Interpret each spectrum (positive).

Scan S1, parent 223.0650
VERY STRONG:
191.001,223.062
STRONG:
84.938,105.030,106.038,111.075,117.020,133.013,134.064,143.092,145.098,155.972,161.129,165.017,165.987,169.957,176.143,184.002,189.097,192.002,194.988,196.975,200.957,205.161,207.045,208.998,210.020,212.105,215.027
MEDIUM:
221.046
No annotation. Elutes at 288 s.

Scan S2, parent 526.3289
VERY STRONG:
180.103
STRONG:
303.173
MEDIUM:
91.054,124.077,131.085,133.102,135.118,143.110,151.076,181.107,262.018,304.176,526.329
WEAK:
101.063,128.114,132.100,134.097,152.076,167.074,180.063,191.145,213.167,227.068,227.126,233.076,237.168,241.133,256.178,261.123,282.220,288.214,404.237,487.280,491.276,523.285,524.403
Low-mass fragments fit 133.102 C10H13+, 91.054 C7H7+. Elutes at 276 s.

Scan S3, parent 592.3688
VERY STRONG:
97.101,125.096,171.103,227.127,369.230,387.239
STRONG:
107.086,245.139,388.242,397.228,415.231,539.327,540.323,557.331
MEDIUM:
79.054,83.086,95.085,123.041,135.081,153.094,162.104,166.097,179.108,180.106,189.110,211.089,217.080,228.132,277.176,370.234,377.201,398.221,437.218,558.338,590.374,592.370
Ion formula C29H54NO11+; adduct and structure open. A better scan would help confirm this. Elutes at 263 s.

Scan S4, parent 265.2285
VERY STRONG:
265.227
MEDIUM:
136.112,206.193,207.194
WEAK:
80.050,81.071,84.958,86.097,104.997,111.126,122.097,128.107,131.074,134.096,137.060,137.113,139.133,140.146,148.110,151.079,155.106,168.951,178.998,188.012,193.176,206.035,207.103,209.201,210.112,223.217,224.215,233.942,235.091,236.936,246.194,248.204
Neutral losses: C2H2O to 223.217. Low-mass fragments fit 136.112 C9H14N+, 134.096 C9H12N+, 122.097 C8H12N+, 80.050 C5H6N+. Elutes at 279 s.

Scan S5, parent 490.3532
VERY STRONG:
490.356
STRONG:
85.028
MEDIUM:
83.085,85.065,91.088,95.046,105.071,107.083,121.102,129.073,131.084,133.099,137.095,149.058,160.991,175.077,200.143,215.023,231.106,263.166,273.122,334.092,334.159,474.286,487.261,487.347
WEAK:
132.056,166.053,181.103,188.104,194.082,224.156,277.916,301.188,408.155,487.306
Tentative composition C29H48NO5+. A better scan would help confirm this. Elutes at 288 s.

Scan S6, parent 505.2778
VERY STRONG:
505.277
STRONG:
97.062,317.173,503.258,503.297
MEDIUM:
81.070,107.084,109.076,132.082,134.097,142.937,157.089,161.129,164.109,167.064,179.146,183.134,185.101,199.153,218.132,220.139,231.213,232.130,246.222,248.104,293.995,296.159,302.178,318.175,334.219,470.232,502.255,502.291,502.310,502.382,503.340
Low-mass fragments fit 134.097 C9H12N+, 132.082 C9H10N+, 81.070 C6H9+. Elutes at 265 s.

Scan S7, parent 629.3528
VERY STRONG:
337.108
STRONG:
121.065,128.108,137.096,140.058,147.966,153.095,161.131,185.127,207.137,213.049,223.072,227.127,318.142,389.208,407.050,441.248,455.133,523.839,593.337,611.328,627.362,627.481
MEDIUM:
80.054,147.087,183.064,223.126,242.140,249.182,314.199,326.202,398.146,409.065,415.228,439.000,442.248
Low-mass fragments fit 128.108 C7H14NO+, 121.065 C8H9O+. Elutes at 289 s.

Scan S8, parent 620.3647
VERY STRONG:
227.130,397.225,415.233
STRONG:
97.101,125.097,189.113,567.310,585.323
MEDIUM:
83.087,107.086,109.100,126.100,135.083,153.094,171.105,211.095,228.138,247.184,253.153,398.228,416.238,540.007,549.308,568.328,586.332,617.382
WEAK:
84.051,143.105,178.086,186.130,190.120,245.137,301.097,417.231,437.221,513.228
Tentative composition C30H54NO12+. A better scan would help confirm this. (p = 0.80). Elutes at 268 s.
Peak assignments: 97.101 C7H13+; 107.086 C8H11+; 125.097 C8H13O+; 171.105 C12H13N+•; 178.086 C10H12NO2+; 189.113 C9H17O4+; 397.225 C21H33O7+; 415.233 C21H35O8+; 549.308 C30H45O9+ loss of H9NO3

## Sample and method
Source: Homo sapiens
MS platform: maXis
Study design: Fecal metabolomics of infants, comparing those who responded to rotavirus vaccine with those who did not. Stool extracts were profiled by untargeted LC-MS/MS alongside blanks and pooled QC samples.
Run details: clinical group: rotavirus vaccine responder; material: stool; extract: 90% ethanol; treatment: antibiotic use: Never; cesarean delivery: No
Data set: CMI - UVA Fecal Metabolomics Rotavirus Dataset
Accession: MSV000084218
